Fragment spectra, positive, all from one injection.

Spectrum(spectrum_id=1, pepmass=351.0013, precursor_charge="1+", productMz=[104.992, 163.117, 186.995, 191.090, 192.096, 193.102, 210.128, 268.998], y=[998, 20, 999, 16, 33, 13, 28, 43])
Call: Probably not a sample metabolite as such: salt cluster ion, C8H12O8Na5+. RT = 2.5 min

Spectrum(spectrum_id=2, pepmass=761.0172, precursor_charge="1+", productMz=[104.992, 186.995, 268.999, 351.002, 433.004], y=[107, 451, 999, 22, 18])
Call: Probably not a sample metabolite as such: salt cluster ion, C18H27O18Na10+. RT = 2.5 min

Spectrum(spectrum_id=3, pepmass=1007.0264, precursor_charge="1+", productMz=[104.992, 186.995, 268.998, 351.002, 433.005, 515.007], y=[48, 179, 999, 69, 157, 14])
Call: Probably not a sample metabolite as such: salt cluster ion, C24H36O24Na13+. RT = 2.5 min

Spectrum(spectrum_id=4, pepmass=315.0367, precursor_charge="1+", productMz=[97.005, 118.987, 139.048, 189.029, 197.057, 219.039, 233.112, 237.050, 254.156, 255.131, 283.011, 283.122, 315.037], y=[8, 65, 8, 35, 8, 91, 11, 12, 12, 62, 202, 6, 999], label=["", "CH5NaO3P+", "", "C5H11NaO4P+", "C6H14O5P+", "C6H13NaO5P+ (loss of CH5O3P)", "", "", "", "", "C6H14NaO7P2+ (loss of CH4O)", "", "C7H18NaO8P2+ (precursor)"])
Call: Likely formula C7H18O8P2 ([M+Na]+, ion C7H18NaO8P2+). RT = 2.6 min.
Ranked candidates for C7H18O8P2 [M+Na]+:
0.36 CP(=O)(O)OCC(CO)(CO)COP(C)(=O)O
0.03 COP(O)OCC(CO)(CO)COP(O)OC (in silico)
0.61 not listed

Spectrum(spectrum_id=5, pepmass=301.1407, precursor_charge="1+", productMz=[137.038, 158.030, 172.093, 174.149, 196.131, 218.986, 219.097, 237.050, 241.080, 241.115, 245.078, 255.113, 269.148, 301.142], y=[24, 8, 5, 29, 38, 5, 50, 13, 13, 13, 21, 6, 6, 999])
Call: The ion is C16H22NaO4+. This scan alone may not settle the call. RT = 2.6 min

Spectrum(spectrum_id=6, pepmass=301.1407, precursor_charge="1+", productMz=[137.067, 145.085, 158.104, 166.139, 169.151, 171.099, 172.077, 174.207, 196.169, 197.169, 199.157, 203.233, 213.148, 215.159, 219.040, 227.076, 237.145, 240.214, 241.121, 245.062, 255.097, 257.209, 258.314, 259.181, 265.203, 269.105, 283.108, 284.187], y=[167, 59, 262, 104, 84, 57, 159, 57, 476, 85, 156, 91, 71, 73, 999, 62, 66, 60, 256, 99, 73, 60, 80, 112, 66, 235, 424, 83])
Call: Ion formula probably C16H22NaO4+. This scan alone may not settle the call. RT = 2.6 min

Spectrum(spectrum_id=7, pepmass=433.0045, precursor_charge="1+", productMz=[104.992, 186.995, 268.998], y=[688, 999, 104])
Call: Probably not a sample metabolite as such: salt cluster ion, C10H15O10Na6+. RT = 2.6 min

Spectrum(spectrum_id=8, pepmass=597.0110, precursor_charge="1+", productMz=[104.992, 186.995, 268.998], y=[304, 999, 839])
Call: Probably not a sample metabolite as such: salt cluster ion, C14H21O14Na8+. RT = 2.6 min

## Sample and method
Source: Homo sapiens
Acquired on: LTQ Velos ETD
Run details: method: lipidomics LC-MS/MS positive mode; material: cerebrospinal fluid; clinical group: reference population (no known metabolic disease)
Data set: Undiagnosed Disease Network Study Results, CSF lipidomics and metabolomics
